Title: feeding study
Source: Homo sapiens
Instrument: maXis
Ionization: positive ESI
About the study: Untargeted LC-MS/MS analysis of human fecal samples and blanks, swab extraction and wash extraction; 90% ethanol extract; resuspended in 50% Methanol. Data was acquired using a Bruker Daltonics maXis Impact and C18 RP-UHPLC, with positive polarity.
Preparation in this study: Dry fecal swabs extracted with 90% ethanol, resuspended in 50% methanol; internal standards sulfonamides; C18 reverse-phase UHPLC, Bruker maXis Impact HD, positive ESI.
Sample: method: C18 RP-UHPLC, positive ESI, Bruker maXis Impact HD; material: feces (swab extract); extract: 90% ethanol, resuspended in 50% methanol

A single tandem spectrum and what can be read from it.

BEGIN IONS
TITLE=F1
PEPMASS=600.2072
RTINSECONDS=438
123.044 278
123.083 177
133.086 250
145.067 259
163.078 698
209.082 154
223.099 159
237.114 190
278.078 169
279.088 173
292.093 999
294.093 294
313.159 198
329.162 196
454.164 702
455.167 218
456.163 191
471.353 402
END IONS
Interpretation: Fragments with one fitting formula: 133.086 C6H13O3+, 123.044 C7H7O2+. Possible markers: 133.086 (polyethylene glycol unit). Formula: undetermined. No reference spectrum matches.
